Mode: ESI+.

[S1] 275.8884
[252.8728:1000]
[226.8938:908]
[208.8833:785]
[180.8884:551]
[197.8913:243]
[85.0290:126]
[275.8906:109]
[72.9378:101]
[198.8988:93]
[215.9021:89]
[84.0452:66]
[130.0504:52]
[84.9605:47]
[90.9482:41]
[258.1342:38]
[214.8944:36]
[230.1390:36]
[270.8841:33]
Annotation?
Likely inorganic or metal-containing ion. Observed at 0.7 min.

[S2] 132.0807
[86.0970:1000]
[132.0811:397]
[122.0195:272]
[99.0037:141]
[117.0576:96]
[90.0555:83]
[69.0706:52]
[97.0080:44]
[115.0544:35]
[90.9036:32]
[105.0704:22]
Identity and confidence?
The ion is C9H10N+. Some main peaks are unassigned, so the spectrum may be mixed. Observed at 1.2 min.

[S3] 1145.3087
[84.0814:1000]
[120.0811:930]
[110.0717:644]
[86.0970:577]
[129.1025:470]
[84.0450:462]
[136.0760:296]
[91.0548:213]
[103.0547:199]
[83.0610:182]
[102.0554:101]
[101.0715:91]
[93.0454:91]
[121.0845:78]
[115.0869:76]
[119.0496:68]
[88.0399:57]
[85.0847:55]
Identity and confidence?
Small ions: 120.0811 C8H10N+, 115.0869 C5H11N2O+, 110.0717 C5H8N3+, 103.0547 C8H7+, 102.0554 C4H8NO2+, 101.0715 C4H9N2O+, 93.0454 C5H5N2+, 91.0548 C7H7+, 88.0399 C3H6NO2+, 86.0970 C5H12N+, 84.0814 C5H10N+, 84.0450 C4H6NO+, 83.0610 C4H7N2+. Observed at 2.4 min.

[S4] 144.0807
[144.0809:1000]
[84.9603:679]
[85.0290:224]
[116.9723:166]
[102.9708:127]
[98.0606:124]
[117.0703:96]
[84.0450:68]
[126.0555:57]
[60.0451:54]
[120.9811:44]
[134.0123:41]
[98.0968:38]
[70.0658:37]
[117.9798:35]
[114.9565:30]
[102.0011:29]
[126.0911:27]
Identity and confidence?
Best ion formula, uncertain: C10H10N+. This spectrum alone may not be enough to confirm it. Some main peaks are unassigned, so the spectrum may be mixed. Observed at 1.2 min.

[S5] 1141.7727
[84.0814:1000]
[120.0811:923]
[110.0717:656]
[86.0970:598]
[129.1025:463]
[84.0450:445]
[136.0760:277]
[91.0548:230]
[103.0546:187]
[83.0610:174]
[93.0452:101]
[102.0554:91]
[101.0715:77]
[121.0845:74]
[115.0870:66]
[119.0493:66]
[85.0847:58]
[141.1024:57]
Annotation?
Small ions: 120.0811 C8H10N+, 115.0870 C5H11N2O+, 110.0717 C5H8N3+, 103.0546 C8H7+, 102.0554 C4H8NO2+, 101.0715 C4H9N2O+, 93.0452 C5H5N2+, 91.0548 C7H7+, 86.0970 C5H12N+, 84.0814 C5H10N+, 84.0450 C4H6NO+, 83.0610 C4H7N2+. Observed at 2.4 min.

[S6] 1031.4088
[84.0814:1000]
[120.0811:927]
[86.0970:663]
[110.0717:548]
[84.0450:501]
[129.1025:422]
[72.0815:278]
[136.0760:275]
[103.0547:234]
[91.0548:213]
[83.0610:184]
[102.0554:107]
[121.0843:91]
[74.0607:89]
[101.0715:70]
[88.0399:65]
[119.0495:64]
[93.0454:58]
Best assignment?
Small ions: 120.0811 C8H10N+, 110.0717 C5H8N3+, 103.0547 C8H7+, 102.0554 C4H8NO2+, 101.0715 C4H9N2O+, 93.0454 C5H5N2+, 91.0548 C7H7+, 88.0399 C3H6NO2+, 86.0970 C5H12N+, 84.0814 C5H10N+, 84.0450 C4H6NO+, 83.0610 C4H7N2+, 74.0607 C3H8NO+, 72.0815 C4H10N+. Observed at 2.4 min.

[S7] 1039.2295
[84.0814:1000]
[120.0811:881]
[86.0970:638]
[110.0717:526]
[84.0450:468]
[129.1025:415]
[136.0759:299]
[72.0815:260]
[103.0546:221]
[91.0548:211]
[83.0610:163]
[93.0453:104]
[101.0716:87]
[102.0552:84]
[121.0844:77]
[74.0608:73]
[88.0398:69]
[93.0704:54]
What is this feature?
Small ions: 120.0811 C8H10N+, 110.0717 C5H8N3+, 103.0546 C8H7+, 102.0552 C4H8NO2+, 101.0716 C4H9N2O+, 93.0704 C7H9+, 93.0453 C5H5N2+, 91.0548 C7H7+, 88.0398 C3H6NO2+, 86.0970 C5H12N+, 84.0814 C5H10N+, 84.0450 C4H6NO+, 83.0610 C4H7N2+, 74.0608 C3H8NO+, 72.0815 C4H10N+. Observed at 2.4 min.

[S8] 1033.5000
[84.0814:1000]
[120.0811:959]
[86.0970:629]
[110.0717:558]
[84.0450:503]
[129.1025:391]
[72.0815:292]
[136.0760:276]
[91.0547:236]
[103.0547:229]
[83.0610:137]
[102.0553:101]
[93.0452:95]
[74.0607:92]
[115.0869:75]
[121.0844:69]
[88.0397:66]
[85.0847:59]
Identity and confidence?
Small ions: 120.0811 C8H10N+, 115.0869 C5H11N2O+, 110.0717 C5H8N3+, 103.0547 C8H7+, 102.0553 C4H8NO2+, 93.0452 C5H5N2+, 91.0547 C7H7+, 88.0397 C3H6NO2+, 86.0970 C5H12N+, 84.0814 C5H10N+, 84.0450 C4H6NO+, 83.0610 C4H7N2+, 74.0607 C3H8NO+, 72.0815 C4H10N+. Observed at 2.4 min.

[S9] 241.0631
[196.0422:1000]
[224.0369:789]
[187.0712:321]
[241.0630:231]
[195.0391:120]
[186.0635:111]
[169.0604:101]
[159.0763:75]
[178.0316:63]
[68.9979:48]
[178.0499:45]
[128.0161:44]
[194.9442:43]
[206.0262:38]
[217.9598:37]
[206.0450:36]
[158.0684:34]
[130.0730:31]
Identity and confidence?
Precursor loses NH3 to 224.0369, CH3NO to 196.0422. Observed at 2.1 min.

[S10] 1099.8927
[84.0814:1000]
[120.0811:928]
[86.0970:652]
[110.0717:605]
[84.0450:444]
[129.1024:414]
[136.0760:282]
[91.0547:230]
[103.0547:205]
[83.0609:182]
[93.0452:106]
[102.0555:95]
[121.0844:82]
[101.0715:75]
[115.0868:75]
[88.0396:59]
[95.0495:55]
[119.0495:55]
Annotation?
Small ions: 120.0811 C8H10N+, 115.0868 C5H11N2O+, 110.0717 C5H8N3+, 103.0547 C8H7+, 102.0555 C4H8NO2+, 101.0715 C4H9N2O+, 95.0495 C6H7O+, 93.0452 C5H5N2+, 91.0547 C7H7+, 88.0396 C3H6NO2+, 86.0970 C5H12N+, 84.0814 C5H10N+, 84.0450 C4H6NO+, 83.0609 C4H7N2+. Observed at 2.4 min.

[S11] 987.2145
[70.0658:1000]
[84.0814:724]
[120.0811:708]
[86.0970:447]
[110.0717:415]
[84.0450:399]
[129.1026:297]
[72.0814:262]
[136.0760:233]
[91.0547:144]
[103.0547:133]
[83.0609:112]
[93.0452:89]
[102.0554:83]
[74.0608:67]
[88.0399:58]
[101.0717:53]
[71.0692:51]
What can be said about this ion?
Small ions: 120.0811 C8H10N+, 110.0717 C5H8N3+, 103.0547 C8H7+, 102.0554 C4H8NO2+, 101.0717 C4H9N2O+, 93.0452 C5H5N2+, 91.0547 C7H7+, 88.0399 C3H6NO2+, 86.0970 C5H12N+, 84.0814 C5H10N+, 84.0450 C4H6NO+, 83.0609 C4H7N2+, 74.0608 C3H8NO+, 72.0814 C4H10N+, 70.0658 C4H8N+. Observed at 2.4 min.

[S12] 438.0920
[438.0925:1000] precursor
[262.0607:740] C12H14ClNNaO2+ (C6H8O6 lost)
[299.0739:152] C11H16NaO8+ (C7H6ClN lost)
[123.0419:147] C5H8NaO2+
[70.0025:74]
[80.9486:61]
[82.9458:28]
[133.8262:21]
[199.0216:18]
[285.0965:17]
[189.0848:17]
What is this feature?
Likely formula C18H22ClNO8 ([M+Na]+, ion C18H22ClNNaO8+). Another ion of the same compound would help confirm this. Observed at 0.5 min.

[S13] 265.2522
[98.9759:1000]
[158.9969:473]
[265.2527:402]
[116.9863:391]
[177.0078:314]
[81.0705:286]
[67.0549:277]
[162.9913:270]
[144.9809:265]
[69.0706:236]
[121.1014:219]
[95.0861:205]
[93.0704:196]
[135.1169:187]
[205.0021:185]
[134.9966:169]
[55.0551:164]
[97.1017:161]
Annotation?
The ion is C18H33O+. Observed at 1.9 min.

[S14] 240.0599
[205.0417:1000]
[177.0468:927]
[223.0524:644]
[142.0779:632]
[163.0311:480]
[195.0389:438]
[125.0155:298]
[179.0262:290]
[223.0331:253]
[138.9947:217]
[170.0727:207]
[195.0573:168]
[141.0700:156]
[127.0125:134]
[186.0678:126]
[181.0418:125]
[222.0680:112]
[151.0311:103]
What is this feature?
Best ion formula, uncertain: C12H13ClNO2+. The selected precursor is its M+2 isotope peak. Observed at 1.5 min.

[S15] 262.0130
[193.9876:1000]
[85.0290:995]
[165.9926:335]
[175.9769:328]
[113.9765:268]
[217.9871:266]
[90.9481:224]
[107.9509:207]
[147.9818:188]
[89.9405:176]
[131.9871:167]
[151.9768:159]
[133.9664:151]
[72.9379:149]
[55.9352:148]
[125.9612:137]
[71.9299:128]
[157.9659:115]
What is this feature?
Likely inorganic or metal-containing ion. Observed at 0.5 min.

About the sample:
Organism: Mus musculus
MS platform: Q Exactive Plus
Sample: health: influenza; extract: methanol-water then dichloromethane-methanol; material: plasma; method: C8 reverse phase, positive polarity, ddMS2, Q Exactive Plus; treatment: influenza A virus infection; latitude and longitude as deposited: 35.19 N, 97.44 W
Title: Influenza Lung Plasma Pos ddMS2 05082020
